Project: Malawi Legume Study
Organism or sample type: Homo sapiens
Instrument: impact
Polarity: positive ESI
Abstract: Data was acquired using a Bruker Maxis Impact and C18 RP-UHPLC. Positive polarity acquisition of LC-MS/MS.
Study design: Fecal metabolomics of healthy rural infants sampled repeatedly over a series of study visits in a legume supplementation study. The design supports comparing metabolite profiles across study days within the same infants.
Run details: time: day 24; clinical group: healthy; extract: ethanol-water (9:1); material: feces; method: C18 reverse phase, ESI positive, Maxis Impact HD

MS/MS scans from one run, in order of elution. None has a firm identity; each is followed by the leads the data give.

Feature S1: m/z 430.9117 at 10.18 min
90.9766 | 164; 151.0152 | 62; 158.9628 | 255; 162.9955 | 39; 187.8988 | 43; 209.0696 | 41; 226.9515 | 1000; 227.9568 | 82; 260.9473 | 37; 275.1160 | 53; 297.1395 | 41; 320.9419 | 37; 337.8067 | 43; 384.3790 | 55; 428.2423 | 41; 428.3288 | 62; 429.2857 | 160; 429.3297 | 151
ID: Likely inorganic or metal-containing ion.

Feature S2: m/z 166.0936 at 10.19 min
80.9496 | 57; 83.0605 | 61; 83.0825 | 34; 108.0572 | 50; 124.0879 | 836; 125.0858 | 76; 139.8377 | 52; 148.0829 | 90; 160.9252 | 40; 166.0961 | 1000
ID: Neutral losses: H2O to 148.0829. Best ion formula, uncertain: C10H13O2+. What was isolated is the M+1 isotope of that ion.

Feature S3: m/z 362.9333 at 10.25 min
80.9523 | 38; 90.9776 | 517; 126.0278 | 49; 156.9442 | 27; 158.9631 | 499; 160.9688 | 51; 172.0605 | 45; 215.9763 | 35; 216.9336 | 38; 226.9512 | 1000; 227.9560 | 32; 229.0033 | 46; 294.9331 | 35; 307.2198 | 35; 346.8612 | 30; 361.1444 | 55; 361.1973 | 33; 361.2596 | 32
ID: Probably not a sample metabolite as such: salt cluster ion, C2H9O10SNa6+.

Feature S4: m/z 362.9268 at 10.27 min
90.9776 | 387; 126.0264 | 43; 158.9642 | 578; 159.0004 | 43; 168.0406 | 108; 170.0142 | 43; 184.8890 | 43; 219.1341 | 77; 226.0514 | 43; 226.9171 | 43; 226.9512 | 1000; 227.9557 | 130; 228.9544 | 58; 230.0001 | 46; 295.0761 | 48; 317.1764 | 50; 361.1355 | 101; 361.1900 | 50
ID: Likely inorganic or metal-containing ion.

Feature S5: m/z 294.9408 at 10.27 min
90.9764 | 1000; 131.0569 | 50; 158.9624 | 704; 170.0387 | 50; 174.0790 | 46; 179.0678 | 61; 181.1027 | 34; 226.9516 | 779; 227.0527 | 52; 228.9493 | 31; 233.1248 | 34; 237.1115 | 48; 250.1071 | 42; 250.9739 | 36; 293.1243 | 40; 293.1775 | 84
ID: Probably not a sample metabolite as such: salt cluster ion, C4O4F6Na3+.

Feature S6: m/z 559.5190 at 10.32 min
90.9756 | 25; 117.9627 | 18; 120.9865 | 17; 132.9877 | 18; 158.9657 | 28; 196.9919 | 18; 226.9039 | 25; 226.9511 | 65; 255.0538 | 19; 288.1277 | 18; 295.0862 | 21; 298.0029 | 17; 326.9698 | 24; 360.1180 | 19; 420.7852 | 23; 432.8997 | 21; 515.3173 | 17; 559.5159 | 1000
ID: Best ion formula, uncertain: C34H68N2NaO2+. Another ion of the same compound would help confirm this.

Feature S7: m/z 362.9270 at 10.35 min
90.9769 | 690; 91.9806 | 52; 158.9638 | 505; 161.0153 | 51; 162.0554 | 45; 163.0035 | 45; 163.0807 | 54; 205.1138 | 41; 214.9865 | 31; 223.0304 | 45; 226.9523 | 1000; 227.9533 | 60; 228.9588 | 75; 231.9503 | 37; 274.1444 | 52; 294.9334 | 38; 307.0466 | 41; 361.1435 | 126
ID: Likely inorganic or metal-containing ion.

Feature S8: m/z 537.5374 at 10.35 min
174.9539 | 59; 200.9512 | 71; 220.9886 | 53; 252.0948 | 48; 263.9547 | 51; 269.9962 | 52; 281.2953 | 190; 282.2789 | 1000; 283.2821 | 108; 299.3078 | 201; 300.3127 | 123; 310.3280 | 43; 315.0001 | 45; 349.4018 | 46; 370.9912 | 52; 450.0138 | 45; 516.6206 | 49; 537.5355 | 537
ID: [M+H]+ of C34H68N2O2; a weak lead is N-[2-(hexadecanoylamino)ethyl]hexadecanamide, CCCCCCCCCCCCCCCC(=O)NCCNC(=O)CCCCCCCCCCCCCCC or something close to it. Likely class: Fatty Acyls. A better scan would help confirm this.
Candidates for C34H68N2O2 [M+H]+, with the chance of each: 0.53 N-[2-(hexadecanoylamino)ethyl]hexadecanamide, CCCCCCCCCCCCCCCC(=O)NCCNC(=O)CCCCCCCCCCCCCCC; 0.47 not listed

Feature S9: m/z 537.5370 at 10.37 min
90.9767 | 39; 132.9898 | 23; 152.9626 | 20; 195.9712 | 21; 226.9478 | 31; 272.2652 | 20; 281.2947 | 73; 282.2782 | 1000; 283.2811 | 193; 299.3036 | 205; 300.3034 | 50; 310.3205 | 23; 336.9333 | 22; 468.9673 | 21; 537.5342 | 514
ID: [M+H]+ of C34H68N2O2; a weak lead is N-[2-(hexadecanoylamino)ethyl]hexadecanamide, CCCCCCCCCCCCCCCC(=O)NCCNC(=O)CCCCCCCCCCCCCCC or something close to it. A better scan would help confirm this.
Candidates for C34H68N2O2 [M+H]+, with the chance of each: 0.59 N-[2-(hexadecanoylamino)ethyl]hexadecanamide, CCCCCCCCCCCCCCCC(=O)NCCNC(=O)CCCCCCCCCCCCCCC; 0.41 not listed

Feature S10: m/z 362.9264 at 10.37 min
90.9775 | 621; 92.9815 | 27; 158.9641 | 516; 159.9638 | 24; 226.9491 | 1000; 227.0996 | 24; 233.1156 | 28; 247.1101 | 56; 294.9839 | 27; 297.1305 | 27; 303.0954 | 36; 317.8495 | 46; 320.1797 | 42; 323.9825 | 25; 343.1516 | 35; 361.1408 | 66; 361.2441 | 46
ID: Likely inorganic or metal-containing ion.

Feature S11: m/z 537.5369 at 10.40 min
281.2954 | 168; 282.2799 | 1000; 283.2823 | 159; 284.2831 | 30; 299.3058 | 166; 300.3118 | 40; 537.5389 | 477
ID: Fragments: 299.3058 C18H39N2O+, 282.2799 C18H36NO+, 281.2954 C18H37N2+. [M+H]+ of C34H68N2O2; a weak lead is N-[2-(hexadecanoylamino)ethyl]hexadecanamide, CCCCCCCCCCCCCCCC(=O)NCCNC(=O)CCCCCCCCCCCCCCC or something close to it. Likely class: Fatty Acyls.
Candidates for C34H68N2O2 [M+H]+, with the chance of each: 0.68 N-[2-(hexadecanoylamino)ethyl]hexadecanamide, CCCCCCCCCCCCCCCC(=O)NCCNC(=O)CCCCCCCCCCCCCCC; 0.32 not listed

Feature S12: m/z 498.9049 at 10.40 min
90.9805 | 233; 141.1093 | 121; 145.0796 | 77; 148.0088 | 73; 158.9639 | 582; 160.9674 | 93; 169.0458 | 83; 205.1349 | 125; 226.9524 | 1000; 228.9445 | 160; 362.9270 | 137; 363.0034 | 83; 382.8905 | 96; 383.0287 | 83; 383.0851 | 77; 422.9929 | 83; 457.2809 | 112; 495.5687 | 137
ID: Probably not a sample metabolite as such: salt cluster ion, C7H3O10F6Na6+. A better scan would help confirm this.

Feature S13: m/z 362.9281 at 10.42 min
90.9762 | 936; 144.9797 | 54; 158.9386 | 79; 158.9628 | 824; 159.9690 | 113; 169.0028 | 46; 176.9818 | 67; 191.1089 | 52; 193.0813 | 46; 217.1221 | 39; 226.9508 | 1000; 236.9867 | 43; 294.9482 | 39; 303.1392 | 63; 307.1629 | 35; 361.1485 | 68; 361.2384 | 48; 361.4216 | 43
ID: Likely inorganic or metal-containing ion.

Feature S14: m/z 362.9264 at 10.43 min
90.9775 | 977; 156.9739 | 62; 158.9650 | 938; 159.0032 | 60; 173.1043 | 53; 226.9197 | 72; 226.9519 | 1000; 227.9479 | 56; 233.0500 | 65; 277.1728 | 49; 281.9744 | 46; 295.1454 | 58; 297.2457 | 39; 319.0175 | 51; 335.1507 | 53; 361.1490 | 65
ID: Likely inorganic or metal-containing ion.
